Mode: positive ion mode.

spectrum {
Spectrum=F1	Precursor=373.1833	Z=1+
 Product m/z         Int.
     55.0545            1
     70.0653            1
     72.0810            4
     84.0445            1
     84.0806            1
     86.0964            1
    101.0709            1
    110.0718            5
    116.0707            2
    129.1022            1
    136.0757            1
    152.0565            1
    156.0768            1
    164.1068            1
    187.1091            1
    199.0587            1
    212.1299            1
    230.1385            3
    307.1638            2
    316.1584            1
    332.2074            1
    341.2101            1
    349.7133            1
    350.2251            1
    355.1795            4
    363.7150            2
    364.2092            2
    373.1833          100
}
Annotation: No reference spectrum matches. No formula scored well. Fragments with one fitting formula: 164.1068 C10H14NO+, 156.0768 C6H10N3O2+, 136.0757 C8H10NO+, 129.1022 C6H13N2O+, 116.0707 C5H10NO2+, 110.0718 C5H8N3+, 101.0709 C4H9N2O+, 86.0964 C5H12N+, 84.0806 C5H10N+, 84.0445 C4H6NO+, 72.0810 C4H10N+, 70.0653 C4H8N+, 55.0545 C4H7+. Observed at 5.0 min. Energy setting: 32.

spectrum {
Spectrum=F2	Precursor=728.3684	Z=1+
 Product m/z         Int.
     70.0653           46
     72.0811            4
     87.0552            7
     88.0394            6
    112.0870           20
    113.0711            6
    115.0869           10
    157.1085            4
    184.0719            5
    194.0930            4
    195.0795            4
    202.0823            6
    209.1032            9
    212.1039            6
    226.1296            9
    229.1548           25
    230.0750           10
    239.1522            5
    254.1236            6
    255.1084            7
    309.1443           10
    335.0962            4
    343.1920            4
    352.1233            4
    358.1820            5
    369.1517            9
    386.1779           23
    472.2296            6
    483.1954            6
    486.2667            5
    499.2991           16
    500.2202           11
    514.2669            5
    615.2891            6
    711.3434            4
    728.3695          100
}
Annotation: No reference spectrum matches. Ranked ion formulas (unconfirmed): C37H54N5O8S+ (score 0.19, explains 100%). Fragments with one fitting formula: 157.1085 C6H13N4O+, 115.0869 C5H11N2O+, 113.0711 C5H9N2O+, 112.0870 C5H10N3+, 88.0394 C3H6NO2+, 87.0552 C3H7N2O+, 72.0811 C4H10N+, 70.0653 C4H8N+. Observed at 5.1 min. Energy setting: 32.

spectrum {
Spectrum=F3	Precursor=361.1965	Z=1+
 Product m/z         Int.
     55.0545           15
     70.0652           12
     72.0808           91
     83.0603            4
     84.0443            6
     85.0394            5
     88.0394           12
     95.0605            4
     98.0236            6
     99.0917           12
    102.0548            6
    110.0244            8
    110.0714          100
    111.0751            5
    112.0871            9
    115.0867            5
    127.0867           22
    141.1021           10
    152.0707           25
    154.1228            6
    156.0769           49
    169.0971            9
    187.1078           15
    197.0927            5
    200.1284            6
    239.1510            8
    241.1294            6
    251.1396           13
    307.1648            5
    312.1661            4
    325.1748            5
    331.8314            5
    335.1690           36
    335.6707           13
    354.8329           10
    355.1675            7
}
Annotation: Ion C16H29N2O7+, likely [M+H]+ of C16H28N2O7; structure open. Likely class: Carboxylic acids and derivatives. This scan alone may not settle the call. The spectrum may be mixed. Observed at 5.1 min. Energy setting: 32.
Assigned peaks: 55.0545: C4H7+ | 70.0652: C4H8N+ | 72.0808: C4H10N+ | 83.0603: C4H7N2+ | 84.0443: C4H6NO+ | 85.0394: C3H5N2O+ | 88.0394: C3H6NO2+ | 95.0605: C5H7N2+ | 98.0236: C4H4NO2+ | 99.0917: C5H11N2+ | 102.0548: C4H8NO2+ | 110.0244: C5H4NO2+ | 115.0867: C5H11N2O+ | 127.0867: C6H11N2O+ | 141.1021: C7H13N2O+ | 152.0707: C8H10NO2+ | 154.1228: C9H16NO+ | 169.0971: C8H13N2O2+ | 187.1078: C8H15N2O3+ | 197.0927: C9H13N2O3+ | 200.1284: C10H18NO3+ | 241.1294: C9H21O7+ | 251.1396: C13H19N2O3+ | 307.1648: C16H23N2O4+

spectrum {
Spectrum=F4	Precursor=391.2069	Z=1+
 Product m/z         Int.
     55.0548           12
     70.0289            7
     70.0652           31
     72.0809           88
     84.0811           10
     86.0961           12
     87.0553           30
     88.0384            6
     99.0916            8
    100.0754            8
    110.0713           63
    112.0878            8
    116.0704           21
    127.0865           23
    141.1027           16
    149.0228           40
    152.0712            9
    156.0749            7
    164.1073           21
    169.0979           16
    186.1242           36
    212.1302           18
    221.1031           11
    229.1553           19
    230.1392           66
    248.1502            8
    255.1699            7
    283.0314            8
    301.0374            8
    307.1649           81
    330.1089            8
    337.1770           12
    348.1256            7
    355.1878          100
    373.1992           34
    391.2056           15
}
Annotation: Ion C17H31N2O8+, likely [M+H]+ of C17H30N2O8; structure open. Likely class: Carboxylic acids and derivatives. This scan alone may not settle the call. The spectrum may be mixed. Observed at 5.1 min. Energy setting: 32.
Ranked candidates for C17H30N2O8 [M+H]+: CC(C)CC(NCC(=O)C(O)C(O)C(O)CO)C(=O)N1CCCC1C(=O)O (in silico) 13% | not listed 87%
Assigned peaks: 55.0548: C4H7+ | 70.0289: C3H4NO+ | 70.0652: C4H8N+ | 72.0809: C4H10N+ | 84.0811: C5H10N+ | 86.0961: C5H12N+ | 87.0553: C3H7N2O+ | 88.0384: C3H6NO2+ | 99.0916: C5H11N2+ | 100.0754: C5H10NO+ | 116.0704: C5H10NO2+ | 127.0865: C6H11N2O+ | 141.1027: C7H13N2O+ | 149.0228: C8H5O3+ | 152.0712: C8H10NO2+ | 164.1073: C10H14NO+ | 169.0979: C8H13N2O2+ | 212.1302: C14H16N2+• | 221.1031: C9H17O6+ | 229.1553: C11H21N2O3+ | 230.1392: C11H20NO4+ | 248.1502: C11H22NO5+ | 255.1699: C13H23N2O3+ | 307.1649: C16H23N2O4+ | 337.1770: C17H25N2O5+ | 355.1878: C17H27N2O6+ | 391.2056: precursor

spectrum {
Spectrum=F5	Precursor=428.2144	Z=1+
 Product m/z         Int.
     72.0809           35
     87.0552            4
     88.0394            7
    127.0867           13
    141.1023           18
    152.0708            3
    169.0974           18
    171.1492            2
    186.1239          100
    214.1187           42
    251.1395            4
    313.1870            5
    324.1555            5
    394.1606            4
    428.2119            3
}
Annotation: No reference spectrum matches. Ranked ion formulas (unconfirmed): C18H30N5O7+ (score 0.70, explains 95%). The first would be C18H29N5O7 as [M+H]+. Assuming C18H30N5O7+: fragment formulas: 324.1555 C15H22N3O5+, 313.1870 C14H25N4O4+, 251.1395 C13H19N2O3+, 214.1187 C9H16N3O3+, 186.1239 C8H16N3O2+, 169.0974 C8H13N2O2+, 141.1023 C7H13N2O+, 127.0867 C6H11N2O+, 88.0394 C3H6NO2+, 72.0809 C4H10N+. Observed at 5.1 min. Energy setting: 32.

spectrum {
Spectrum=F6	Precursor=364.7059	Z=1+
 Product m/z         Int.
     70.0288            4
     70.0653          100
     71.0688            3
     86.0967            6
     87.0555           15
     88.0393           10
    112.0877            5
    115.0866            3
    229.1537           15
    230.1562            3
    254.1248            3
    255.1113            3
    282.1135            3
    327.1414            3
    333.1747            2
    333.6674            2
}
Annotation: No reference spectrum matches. No formula scored well. Fragments with one fitting formula: 88.0393 C3H6NO2+, 87.0555 C3H7N2O+, 86.0967 C5H12N+, 70.0653 C4H8N+. Observed at 5.1 min. Energy setting: 32.

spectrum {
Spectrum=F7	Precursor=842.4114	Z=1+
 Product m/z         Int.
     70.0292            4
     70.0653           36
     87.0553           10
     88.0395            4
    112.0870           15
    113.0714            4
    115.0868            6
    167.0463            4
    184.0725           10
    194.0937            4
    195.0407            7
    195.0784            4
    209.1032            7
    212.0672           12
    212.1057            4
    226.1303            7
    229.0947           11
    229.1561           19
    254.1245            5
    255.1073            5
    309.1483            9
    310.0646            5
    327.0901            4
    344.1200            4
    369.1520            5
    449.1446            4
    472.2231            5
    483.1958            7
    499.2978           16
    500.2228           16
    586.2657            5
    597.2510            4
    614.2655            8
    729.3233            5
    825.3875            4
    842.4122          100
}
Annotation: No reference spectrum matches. No formula scored well. Mass differences fit NH3 to 825.3875. Fragments with one fitting formula: 115.0868 C5H11N2O+, 113.0714 C5H9N2O+, 112.0870 C5H10N3+, 88.0395 C3H6NO2+, 87.0553 C3H7N2O+, 70.0653 C4H8N+, 70.0292 C3H4NO+. Observed at 5.1 min. Energy setting: 32.

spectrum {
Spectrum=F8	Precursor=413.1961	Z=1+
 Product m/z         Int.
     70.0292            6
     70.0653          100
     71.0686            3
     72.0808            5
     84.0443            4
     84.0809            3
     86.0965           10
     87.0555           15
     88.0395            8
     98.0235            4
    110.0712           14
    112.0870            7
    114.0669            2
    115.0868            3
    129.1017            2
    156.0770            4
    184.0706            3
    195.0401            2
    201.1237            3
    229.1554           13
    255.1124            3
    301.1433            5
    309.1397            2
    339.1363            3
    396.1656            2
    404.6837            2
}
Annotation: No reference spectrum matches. No formula scored well. Fragments with one fitting formula: 112.0870 C5H10N3+, 110.0712 C5H8N3+, 88.0395 C3H6NO2+, 87.0555 C3H7N2O+, 86.0965 C5H12N+, 72.0808 C4H10N+, 70.0653 C4H8N+, 70.0292 C3H4NO+. Observed at 5.1 min. Energy setting: 32.

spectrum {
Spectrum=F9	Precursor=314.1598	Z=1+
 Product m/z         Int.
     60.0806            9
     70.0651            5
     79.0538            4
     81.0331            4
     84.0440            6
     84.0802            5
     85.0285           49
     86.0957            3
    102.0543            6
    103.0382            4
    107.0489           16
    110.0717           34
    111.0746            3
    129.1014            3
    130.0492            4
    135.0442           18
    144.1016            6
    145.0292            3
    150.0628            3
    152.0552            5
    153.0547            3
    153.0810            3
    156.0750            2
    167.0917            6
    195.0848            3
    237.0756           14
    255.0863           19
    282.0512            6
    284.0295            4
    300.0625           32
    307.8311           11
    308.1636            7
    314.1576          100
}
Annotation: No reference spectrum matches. No formula scored well. Mass differences fit C3H9N to 255.0863. Fragments with one fitting formula: 167.0917 C6H15O5+, 153.0547 C8H9O3+, 110.0717 C5H8N3+, 107.0489 C7H7O+, 85.0285 C4H5O2+, 84.0802 C5H10N+, 84.0440 C4H6NO+, 79.0538 C6H7+, 70.0651 C4H8N+, 60.0806 C3H10N+. Observed at 5.1 min. Energy setting: 32.

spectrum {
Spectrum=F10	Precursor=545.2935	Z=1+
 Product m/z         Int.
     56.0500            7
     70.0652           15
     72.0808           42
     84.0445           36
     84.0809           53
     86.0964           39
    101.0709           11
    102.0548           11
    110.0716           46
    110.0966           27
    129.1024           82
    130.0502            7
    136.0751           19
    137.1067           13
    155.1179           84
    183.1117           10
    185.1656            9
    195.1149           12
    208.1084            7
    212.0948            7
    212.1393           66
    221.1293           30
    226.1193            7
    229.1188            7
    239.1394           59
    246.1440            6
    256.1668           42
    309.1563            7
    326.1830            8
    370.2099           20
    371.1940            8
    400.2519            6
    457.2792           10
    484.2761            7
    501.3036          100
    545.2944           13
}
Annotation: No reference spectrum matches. Ranked ion formulas (unconfirmed): C23H41N6O9+ (score 0.22, explains 90%). Mass differences fit CO2 to 501.3036. Fragments with one fitting formula: 155.1179 C8H15N2O+, 130.0502 C5H8NO3+, 129.1024 C6H13N2O+, 110.0966 C7H12N+, 110.0716 C5H8N3+, 102.0548 C4H8NO2+, 101.0709 C4H9N2O+, 86.0964 C5H12N+, 84.0809 C5H10N+, 84.0445 C4H6NO+, 72.0808 C4H10N+, 70.0652 C4H8N+, 56.0500 C3H6N+. Observed at 5.1 min. Energy setting: 32.

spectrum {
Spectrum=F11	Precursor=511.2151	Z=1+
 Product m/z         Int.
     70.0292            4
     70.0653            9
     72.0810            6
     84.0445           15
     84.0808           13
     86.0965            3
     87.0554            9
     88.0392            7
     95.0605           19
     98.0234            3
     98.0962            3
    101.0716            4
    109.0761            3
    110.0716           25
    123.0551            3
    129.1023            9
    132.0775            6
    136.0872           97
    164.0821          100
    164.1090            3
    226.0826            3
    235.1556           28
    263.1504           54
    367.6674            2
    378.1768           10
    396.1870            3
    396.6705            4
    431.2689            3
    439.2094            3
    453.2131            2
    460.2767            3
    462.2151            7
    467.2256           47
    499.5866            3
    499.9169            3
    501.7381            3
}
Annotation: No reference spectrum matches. Ranked ion formulas (unconfirmed): C21H31N6O9+ (score 0.31, explains 92%). Mass differences fit CO2 to 467.2256. Fragments with one fitting formula: 136.0872 C7H10N3+, 129.1023 C6H13N2O+, 110.0716 C5H8N3+, 95.0605 C5H7N2+, 88.0392 C3H6NO2+, 87.0554 C3H7N2O+, 84.0808 C5H10N+, 84.0445 C4H6NO+, 72.0810 C4H10N+, 70.0653 C4H8N+. Observed at 5.1 min. Energy setting: 32.

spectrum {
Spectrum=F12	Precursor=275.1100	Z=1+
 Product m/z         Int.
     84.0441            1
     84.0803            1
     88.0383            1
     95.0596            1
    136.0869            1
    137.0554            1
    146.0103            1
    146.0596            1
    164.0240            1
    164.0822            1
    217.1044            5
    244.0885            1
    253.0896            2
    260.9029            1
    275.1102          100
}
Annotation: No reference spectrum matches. No formula scored well. Fragments with one fitting formula: 136.0869 C7H10N3+, 84.0803 C5H10N+, 84.0441 C4H6NO+. Observed at 5.2 min. Energy setting: 32.

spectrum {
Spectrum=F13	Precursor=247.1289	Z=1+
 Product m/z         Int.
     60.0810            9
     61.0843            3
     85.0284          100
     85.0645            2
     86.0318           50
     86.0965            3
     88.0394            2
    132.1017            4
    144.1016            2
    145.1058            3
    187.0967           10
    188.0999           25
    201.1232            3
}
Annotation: Tentative composition C10H19N2O5+. The spectrum may be mixed. Observed at 5.2 min. Energy setting: 32.
Assigned peaks: 60.0810: C3H10N+ | 85.0284: C4H5O2+ | 187.0967: C9H15O4+

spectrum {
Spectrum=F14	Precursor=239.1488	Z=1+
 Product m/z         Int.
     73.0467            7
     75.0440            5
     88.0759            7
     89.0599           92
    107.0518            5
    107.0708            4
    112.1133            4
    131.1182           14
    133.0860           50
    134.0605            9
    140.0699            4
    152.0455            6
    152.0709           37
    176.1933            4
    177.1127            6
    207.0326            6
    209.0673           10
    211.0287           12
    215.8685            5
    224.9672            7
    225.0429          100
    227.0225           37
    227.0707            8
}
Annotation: Tentative composition C10H23O6+. Observed at 5.2 min. Energy setting: 32.

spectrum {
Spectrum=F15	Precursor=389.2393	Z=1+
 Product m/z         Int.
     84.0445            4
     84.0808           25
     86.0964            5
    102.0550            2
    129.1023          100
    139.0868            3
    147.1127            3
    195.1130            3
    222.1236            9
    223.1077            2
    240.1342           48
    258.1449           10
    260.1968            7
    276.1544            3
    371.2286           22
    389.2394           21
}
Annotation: Tentatively Glu-Lys-Leu, CC(C)CC(NC(=O)C(CCCCN)NC(=O)C(N)CCC(=O)O)C(=O)O or a related isomer (C17H32N4O6, [M+H]+). Likely class: Polypeptides. Observed at 5.2 min. Energy setting: 32.
Ranked candidates for C17H32N4O6 [M+H]+: Glu-Lys-Leu, CC(C)CC(NC(=O)C(CCCCN)NC(=O)C(N)CCC(=O)O)C(=O)O 8% | Glu-Lys-Ile, CCC(C)C(NC(=O)C(CCCCN)NC(=O)C(N)CCC(=O)O)C(=O)O 5% | not listed 87%
Assigned peaks: 84.0808: C5H10N+ | 86.0964: C5H12N+ | 129.1023: C6H13N2O+ | 240.1342: C11H18N3O3+ | 258.1449: C11H20N3O4+ | 260.1968: C12H26N3O3+ | 371.2286: C17H31N4O5+ | 389.2394: precursor

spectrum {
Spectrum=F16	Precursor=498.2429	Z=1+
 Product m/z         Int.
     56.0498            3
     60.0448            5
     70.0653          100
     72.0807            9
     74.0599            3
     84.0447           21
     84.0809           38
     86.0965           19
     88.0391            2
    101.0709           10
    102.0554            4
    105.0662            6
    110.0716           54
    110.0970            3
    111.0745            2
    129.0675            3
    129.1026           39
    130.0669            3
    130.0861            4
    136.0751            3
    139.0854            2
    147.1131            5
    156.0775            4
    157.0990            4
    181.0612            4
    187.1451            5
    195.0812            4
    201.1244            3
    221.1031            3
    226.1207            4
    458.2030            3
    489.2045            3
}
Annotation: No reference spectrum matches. No formula scored well. Fragments with one fitting formula: 147.1131 C6H15N2O2+, 129.1026 C6H13N2O+, 110.0716 C5H8N3+, 105.0662 C3H9N2O2+, 101.0709 C4H9N2O+, 86.0965 C5H12N+, 84.0809 C5H10N+, 84.0447 C4H6NO+, 72.0807 C4H10N+, 70.0653 C4H8N+, 60.0448 C2H6NO+. The spectrum may be mixed. Observed at 5.2 min. Energy setting: 32.

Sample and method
Source: Homo sapiens
Mass spectrometer: Thermo Q Exactive HF-X Orbitrap
Material: seminal plasma
Clinical group: low semen quality
Birth outcome: Not-live birth
Run details: seminal quality: LSQ; chromatography: Reversed phase; Acquity UPLC HSS T3 C18 (100 x 2.1mm, 1.8um)
Project: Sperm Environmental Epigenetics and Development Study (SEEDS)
